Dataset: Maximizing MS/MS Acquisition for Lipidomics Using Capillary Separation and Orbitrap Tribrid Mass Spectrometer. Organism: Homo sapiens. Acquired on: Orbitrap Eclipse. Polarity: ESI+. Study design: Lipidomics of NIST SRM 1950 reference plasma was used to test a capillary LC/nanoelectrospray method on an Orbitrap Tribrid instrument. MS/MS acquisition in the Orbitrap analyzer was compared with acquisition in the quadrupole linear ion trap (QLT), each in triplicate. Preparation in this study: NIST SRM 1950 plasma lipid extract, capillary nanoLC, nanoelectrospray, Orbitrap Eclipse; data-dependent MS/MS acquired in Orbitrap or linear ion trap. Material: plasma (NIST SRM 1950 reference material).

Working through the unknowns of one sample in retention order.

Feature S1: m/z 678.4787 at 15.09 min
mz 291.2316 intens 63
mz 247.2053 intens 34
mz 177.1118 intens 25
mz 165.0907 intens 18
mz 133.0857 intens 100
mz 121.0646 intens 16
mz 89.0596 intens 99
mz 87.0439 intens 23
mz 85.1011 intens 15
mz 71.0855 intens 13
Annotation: [M+NH4]+ of C35H64O11; a weak lead is CCCCCCCCCc1ccc(OCCOCCOCCOCCOCCOCCOCCOCCOCCOCCO)cc1 or something close to it.
Annotated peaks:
71.0855 C5H11+
85.1011 C6H13+
87.0439 C4H7O2+
89.0596 C4H9O2+
121.0646 C8H9O+
133.0857 C6H13O3+
165.0907 C10H13O2+
177.1118 C8H17O4+
247.2053 C17H27O+
291.2316 C19H31O2+
Structure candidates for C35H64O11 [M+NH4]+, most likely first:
CCCCCCCCCc1ccc(OCCOCCOCCOCCOCCOCCOCCOCCOCCOCCO)cc1 18%
CCCCCCC(C)(C)c1ccc(OCCOCCOCCOCCOCCOCCOCCOCCOCCOCCO)cc1 14%
CC(C)CC(C)CC(C)c1ccc(OCCOCCOCCOCCOCCOCCOCCOCCOCCOCCO)cc1 6%
none of these 62%

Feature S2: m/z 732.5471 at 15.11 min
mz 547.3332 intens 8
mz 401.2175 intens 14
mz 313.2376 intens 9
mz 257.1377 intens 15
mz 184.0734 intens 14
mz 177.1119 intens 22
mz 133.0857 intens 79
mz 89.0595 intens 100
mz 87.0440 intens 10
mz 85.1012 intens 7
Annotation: [M+NH4]+ of C36H74O13; a weak lead is CCCCCCCCCCCCOCCOCCOCCOCCOCCOCCOCCOCCOCCOCCOCCOCCO or something close to it. Likely class: Organooxygen compounds.
Annotated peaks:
85.1012 C6H13+
87.0440 C4H7O2+
89.0595 C4H9O2+
133.0857 C6H13O3+
177.1119 C8H17O4+
184.0734 C9H12O4+•
257.1377 C13H21O5+
313.2376 C18H33O4+
Structure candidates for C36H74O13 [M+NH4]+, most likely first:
CCCCCCCCCCCCOCCOCCOCCOCCOCCOCCOCCOCCOCCOCCOCCOCCO 57%
CCCCCCCCCCCCC(O)COCCOCCOCCOCCOCCOCCOCCOCCOCCOCCOCCO 3%
none of these 40%

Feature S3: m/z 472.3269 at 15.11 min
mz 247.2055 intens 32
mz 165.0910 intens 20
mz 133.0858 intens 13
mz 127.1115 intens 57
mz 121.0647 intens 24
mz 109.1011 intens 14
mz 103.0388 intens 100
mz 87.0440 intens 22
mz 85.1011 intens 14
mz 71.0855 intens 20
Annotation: [M+NH4]+ of C25H42O7; a weak lead is CCCCCCCCCc1ccc(OCCOCCOCCOCCOCC(=O)O)cc1 or something close to it.
Annotated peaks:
71.0855 C5H11+
85.1011 C6H13+
87.0440 C4H7O2+
103.0388 C4H7O3+
109.1011 C8H13+
121.0647 C8H9O+
127.1115 C8H15O+
165.0910 C10H13O2+
247.2055 C17H27O+
Structure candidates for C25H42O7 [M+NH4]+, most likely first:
CCCCCCCCCc1ccc(OCCOCCOCCOCCOCC(=O)O)cc1 39%
CCC(C)CCC(CC)c1ccc(OCCOCCOCCOCCOCC(=O)O)cc1 5%
none of these 56%

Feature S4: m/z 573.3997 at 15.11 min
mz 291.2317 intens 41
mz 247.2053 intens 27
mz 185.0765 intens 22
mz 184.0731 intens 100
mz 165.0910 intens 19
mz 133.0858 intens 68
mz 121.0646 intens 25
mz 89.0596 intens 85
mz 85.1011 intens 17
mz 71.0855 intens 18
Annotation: Formula candidates: C31H57O9+, score 0.85. The first would be C31H56O9 as [M+H]+. If C31H57O9+: assigned ions: 291.2317 C19H31O2+, 247.2053 C17H27O+, 165.0910 C10H13O2+, 121.0646 C8H9O+, 85.1011 C6H13+, 71.0855 C5H11+. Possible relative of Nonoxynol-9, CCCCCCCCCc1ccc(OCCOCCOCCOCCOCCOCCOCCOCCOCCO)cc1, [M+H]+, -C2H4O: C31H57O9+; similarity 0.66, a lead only.

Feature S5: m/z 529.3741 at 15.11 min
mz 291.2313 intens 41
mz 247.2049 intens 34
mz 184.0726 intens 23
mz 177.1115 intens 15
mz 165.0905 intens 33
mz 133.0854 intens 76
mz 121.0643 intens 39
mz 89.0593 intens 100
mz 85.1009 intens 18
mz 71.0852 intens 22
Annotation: Likely formula C29H52O8 ([M+H]+, ion C29H53O8+).
Annotated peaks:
71.0852 C5H11+
85.1009 C6H13+
121.0643 C8H9O+
165.0905 C10H13O2+
184.0726 C9H12O4+•
247.2049 C17H27O+
291.2313 C19H31O2+
Structure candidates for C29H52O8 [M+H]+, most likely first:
CCCCCCCCCc1ccc(OCCOCCOCCOCCOCCOCCOCCO)cc1 22%
CCCCCCC(C)(C)c1ccc(OCCOCCOCCOCCOCCOCCOCCO)cc1 15%
none of these 63%

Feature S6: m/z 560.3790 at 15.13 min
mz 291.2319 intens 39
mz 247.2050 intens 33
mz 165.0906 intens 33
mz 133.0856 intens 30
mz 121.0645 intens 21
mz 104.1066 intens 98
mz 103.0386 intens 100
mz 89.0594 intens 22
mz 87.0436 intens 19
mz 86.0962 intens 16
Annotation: Tentative composition C29H54NO9+. The call may need more than this one scan.
Annotated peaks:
87.0436 C4H7O2+
89.0594 C4H9O2+
103.0386 C4H7O3+
121.0645 C8H9O+
133.0856 C6H13O3+
165.0906 C10H13O2+
247.2050 C17H27O+
291.2319 C19H31O2+

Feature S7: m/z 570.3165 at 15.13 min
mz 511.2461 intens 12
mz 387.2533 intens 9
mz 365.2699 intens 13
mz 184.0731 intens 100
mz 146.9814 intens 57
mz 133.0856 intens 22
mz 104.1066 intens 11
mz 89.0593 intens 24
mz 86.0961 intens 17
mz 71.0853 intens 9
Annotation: Formula candidates: C27H50NNaO8P+, score 0.79. The first would be C27H50NO8P as [M+Na]+. If C27H50NNaO8P+: assigned ions: 387.2533 C24H35O4+, 146.9814 C2H5NaO4P+, 104.1066 C5H14NO+, 86.0961 C5H12N+, 71.0853 C5H11+.

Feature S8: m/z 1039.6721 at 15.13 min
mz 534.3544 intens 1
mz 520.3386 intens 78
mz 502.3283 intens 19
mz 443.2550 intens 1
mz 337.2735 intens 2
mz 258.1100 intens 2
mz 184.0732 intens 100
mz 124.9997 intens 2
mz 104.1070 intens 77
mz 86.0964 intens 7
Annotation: Tentative composition C52H101N2O14P2+. Likely class: Glycerophospholipids.
Annotated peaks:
86.0964 C5H12N+
104.1070 C5H14NO+
184.0732 C5H15NO4P+

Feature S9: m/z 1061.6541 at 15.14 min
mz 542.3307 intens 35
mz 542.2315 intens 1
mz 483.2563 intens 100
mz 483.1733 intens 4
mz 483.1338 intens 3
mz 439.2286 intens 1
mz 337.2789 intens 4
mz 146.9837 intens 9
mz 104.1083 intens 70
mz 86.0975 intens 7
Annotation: Tentative composition C52H100N2NaO14P2+. This scan alone may not settle the call.

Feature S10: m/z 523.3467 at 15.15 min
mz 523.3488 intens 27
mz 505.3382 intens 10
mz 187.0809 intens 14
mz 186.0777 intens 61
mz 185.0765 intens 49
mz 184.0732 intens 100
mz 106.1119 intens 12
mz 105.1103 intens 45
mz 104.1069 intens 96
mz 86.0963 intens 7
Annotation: By mass alone: 104.1069 C5H14NO+, 86.0963 C5H12N+.

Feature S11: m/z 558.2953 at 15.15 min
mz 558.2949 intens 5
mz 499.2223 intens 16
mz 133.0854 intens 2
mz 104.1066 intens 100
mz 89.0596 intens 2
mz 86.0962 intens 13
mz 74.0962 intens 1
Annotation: A weak lead: LPC 18:2, C26H50NO7P, [M+K]+.
Annotated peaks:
86.0962 C5H12N+
104.1066 C5H14NO+
499.2223 C23H41KO7P+ (loss of C3H9N)
558.2949 C26H50KNO7P+ (precursor)

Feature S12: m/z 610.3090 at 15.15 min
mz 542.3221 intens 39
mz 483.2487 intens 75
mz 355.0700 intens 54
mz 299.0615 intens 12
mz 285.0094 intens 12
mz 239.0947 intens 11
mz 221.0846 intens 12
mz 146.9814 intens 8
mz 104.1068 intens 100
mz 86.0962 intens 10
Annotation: By mass alone: 104.1068 C5H14NO+, 86.0962 C5H12N+.

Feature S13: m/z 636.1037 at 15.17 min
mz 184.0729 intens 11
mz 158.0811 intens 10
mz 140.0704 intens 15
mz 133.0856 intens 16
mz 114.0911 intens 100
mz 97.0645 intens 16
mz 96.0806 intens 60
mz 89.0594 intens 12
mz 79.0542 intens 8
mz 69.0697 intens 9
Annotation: By mass alone: 158.0811 C7H12NO3+, 140.0704 C7H10NO2+, 133.0856 C6H13O3+, 114.0911 C6H12NO+, 97.0645 C6H9O+, 96.0806 C6H10N+, 89.0594 C4H9O2+, 79.0542 C6H7+, 69.0697 C5H9+.

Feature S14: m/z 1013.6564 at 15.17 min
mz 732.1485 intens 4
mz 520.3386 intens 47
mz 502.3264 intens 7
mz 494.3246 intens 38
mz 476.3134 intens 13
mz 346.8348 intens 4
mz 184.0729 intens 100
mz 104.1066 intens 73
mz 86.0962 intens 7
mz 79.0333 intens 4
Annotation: Tentative composition C48H100N2NaO14P2+. Another ion of the same compound would help confirm this.
Annotated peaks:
86.0962 C5H12N+
104.1066 C5H14NO+
494.3246 C31H44NO4+

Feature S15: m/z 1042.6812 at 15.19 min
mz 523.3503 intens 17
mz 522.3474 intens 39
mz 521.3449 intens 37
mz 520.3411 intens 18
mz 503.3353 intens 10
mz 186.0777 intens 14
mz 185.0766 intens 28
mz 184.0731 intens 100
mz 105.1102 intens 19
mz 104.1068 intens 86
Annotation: By mass alone: 104.1068 C5H14NO+.

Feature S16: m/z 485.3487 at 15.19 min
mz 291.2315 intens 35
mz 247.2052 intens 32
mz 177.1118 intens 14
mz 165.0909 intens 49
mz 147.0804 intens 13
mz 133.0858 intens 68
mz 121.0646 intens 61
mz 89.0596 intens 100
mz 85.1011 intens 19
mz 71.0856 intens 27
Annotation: [M+H]+ of C27H48O7; a weak lead is CCCCCCCCCc1ccc(OCCOCCOCCOCCOCCOCCO)cc1 or something close to it. Likely class: Phenol ethers.
Annotated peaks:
71.0856 C5H11+
85.1011 C6H13+
121.0646 C8H9O+
147.0804 C10H11O+
165.0909 C10H13O2+
247.2052 C17H27O+
291.2315 C19H31O2+
Structure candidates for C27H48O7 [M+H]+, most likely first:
CCCCCCCCCc1ccc(OCCOCCOCCOCCOCCOCCO)cc1 32%
CCCCCCC(C)(C)c1ccc(OCCOCCOCCOCCOCCOCCO)cc1 12%
CCC(C)CCC(CC)c1ccc(OCCOCCOCCOCCOCCOCCO)cc1 4%
none of these 52%

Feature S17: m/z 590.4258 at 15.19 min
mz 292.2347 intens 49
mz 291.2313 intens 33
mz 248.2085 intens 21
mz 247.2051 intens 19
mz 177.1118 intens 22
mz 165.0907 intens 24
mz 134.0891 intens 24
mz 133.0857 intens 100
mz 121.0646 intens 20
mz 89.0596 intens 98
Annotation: [M+NH4]+ of C31H56O9; a weak lead is CCCCCCCCCc1ccc(OCCOCCOCCOCCOCCOCCOCCOCCO)cc1 or something close to it. Likely class: Phenol ethers.
Annotated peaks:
121.0646 C8H9O+
165.0907 C10H13O2+
247.2051 C17H27O+
291.2313 C19H31O2+
Structure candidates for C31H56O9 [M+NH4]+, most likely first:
CCCCCCCCCc1ccc(OCCOCCOCCOCCOCCOCCOCCOCCO)cc1 42%
CCCCCCC(C)(C)c1ccc(OCCOCCOCCOCCOCCOCCOCCOCCO)cc1 7%
CCC(C)CCC(CC)c1ccc(OCCOCCOCCOCCOCCOCCOCCOCCO)cc1 3%
none of these 48%

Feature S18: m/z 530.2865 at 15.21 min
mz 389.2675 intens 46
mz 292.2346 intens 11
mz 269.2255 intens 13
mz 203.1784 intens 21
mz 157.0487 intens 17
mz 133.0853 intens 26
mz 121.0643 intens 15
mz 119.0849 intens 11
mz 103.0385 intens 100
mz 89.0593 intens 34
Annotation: Ion formula C26H45NO8P+; adduct and structure open. Likely class: Glycerophospholipids. This scan alone may not settle the call.
Annotated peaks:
89.0593 C4H9O2+
103.0385 C4H7O3+
119.0849 C9H11+
121.0643 C8H9O+
133.0853 C6H13O3+
157.0487 C7H9O4+
203.1784 C15H23+
269.2255 C20H29+
389.2675 C24H37O4+

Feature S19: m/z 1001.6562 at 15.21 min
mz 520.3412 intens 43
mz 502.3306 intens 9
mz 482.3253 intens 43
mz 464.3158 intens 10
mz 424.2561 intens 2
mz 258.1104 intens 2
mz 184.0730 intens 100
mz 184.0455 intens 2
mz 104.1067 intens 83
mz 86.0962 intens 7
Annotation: By mass alone: 104.1067 C5H14NO+, 86.0962 C5H12N+.

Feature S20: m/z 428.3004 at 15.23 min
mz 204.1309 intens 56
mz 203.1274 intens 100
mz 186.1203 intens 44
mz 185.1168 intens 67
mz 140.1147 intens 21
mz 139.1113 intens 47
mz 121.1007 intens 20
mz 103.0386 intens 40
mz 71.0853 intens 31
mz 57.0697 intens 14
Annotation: Tentative composition C23H42NO6+. This scan alone may not settle the call.
Annotated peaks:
57.0697 C4H9+
71.0853 C5H11+
103.0386 C4H7O3+
121.1007 C9H13+
139.1113 C9H15O+
185.1168 C10H17O3+
203.1274 C10H19O4+

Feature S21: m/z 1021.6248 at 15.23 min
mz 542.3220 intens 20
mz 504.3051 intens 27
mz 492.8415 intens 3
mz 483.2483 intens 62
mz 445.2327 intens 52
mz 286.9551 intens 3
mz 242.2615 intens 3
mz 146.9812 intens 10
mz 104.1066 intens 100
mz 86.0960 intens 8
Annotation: By mass alone: 104.1066 C5H14NO+, 86.0960 C5H12N+.

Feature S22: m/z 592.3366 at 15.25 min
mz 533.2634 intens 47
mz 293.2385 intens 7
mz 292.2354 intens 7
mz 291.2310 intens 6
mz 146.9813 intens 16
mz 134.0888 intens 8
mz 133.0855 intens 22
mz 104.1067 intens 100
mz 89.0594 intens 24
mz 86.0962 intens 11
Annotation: Probably LPC 22:5, C30H52NO7P, as [M+Na]+.
Annotated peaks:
86.0962 C5H12N+
104.1067 C5H14NO+
146.9813 C2H5NaO4P+
291.2310 C19H31O2+
533.2634 C27H43NaO7P+ (loss of C3H9N)

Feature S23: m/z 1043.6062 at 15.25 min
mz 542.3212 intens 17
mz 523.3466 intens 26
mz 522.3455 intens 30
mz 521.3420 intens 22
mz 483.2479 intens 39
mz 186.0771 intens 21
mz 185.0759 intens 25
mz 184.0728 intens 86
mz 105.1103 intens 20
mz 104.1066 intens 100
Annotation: By mass alone: 104.1066 C5H14NO+.

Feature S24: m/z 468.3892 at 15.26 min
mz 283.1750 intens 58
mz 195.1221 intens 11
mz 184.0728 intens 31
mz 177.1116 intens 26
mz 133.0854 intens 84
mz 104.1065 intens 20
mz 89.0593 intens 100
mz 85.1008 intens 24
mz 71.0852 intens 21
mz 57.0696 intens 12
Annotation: By mass alone: 133.0854 C6H13O3+, 104.1065 C5H14NO+, 89.0593 C4H9O2+, 85.1008 C6H13+, 71.0852 C5H11+, 57.0696 C4H9+.

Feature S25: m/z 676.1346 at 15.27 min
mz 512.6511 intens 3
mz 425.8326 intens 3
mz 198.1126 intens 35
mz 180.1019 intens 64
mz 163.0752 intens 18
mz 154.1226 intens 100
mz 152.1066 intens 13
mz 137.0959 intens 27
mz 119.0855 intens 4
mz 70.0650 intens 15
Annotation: Formula candidates: C26H30NO20+, score 0.51. If C26H30NO20+: fragment formulas: 198.1126 C10H16NO3+, 180.1019 C10H14NO2+, 163.0752 C10H11O2+, 154.1226 C9H16NO+, 152.1066 C9H14NO+, 137.0959 C9H13O+, 70.0650 C4H8N+.

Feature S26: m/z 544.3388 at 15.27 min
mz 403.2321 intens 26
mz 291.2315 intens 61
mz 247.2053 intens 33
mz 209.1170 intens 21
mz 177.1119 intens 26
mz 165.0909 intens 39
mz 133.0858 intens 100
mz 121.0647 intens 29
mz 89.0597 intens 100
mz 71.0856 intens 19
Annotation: Ion formula C28H51NO7P+; adduct and structure open. Likely class: Glycerophospholipids. This scan alone may not settle the call.
Annotated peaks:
71.0856 C5H11+
121.0647 C8H9O+
165.0909 C10H13O2+
209.1170 C12H17O3+
247.2053 C17H27O+
291.2315 C19H31O2+

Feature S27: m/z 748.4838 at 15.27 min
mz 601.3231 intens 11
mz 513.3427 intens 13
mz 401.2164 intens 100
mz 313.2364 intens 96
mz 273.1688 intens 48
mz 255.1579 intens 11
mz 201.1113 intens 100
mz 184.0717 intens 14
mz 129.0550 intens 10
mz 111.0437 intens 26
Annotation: Likely formula C38H66O13 ([M+NH4]+, ion C38H70NO13+).
Annotated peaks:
111.0437 C6H7O2+
129.0550 C6H9O3+
184.0717 C9H12O4+•
201.1113 C10H17O4+
255.1579 C14H23O4+
273.1688 C14H25O5+
313.2364 C18H33O4+
401.2164 C20H33O8+

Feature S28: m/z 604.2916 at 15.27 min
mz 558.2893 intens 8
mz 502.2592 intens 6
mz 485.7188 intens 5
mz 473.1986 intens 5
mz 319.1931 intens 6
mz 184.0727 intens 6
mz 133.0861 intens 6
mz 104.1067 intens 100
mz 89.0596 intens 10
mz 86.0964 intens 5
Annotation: Formula candidates: C35H42NO8+, score 0.59. The first would be C35H41NO8 as [M+H]+. If C35H42NO8+: fragments: 502.2592 C31H36NO5+, 104.1067 C5H14NO+, 86.0964 C5H12N+.

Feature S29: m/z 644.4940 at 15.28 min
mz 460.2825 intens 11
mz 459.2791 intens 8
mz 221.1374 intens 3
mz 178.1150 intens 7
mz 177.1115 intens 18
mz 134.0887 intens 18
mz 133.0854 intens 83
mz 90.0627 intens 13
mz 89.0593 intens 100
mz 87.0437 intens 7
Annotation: Likely formula C32H66O11 ([M+NH4]+, ion C32H70NO11+). Likely class: Organooxygen compounds.
Annotated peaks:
87.0437 C4H7O2+
89.0593 C4H9O2+
133.0854 C6H13O3+
177.1115 C8H17O4+
459.2791 C20H43O11+
Structure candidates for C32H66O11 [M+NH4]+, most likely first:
CCCCCCCCCCCCOCCOCCOCCOCCOCCOCCOCCOCCOCCOCCO 37%
CC(C)CC(C)CC(CC(C)C)OCCOCCOCCOCCOCCOCCOCCOCCOCCOCCO 6%
CCCCCCCCCCC(C)OCCOCCOCCOCCOCCOCCOCCOCCOCCOCCO (in silico) 4%
none of these 53%

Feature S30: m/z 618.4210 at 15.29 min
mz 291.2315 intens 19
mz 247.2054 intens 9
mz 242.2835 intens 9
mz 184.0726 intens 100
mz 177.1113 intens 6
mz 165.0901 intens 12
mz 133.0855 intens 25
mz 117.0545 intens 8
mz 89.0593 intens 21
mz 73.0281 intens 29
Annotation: By mass alone: 133.0855 C6H13O3+, 117.0545 C5H9O3+, 89.0593 C4H9O2+, 73.0281 C3H5O2+.
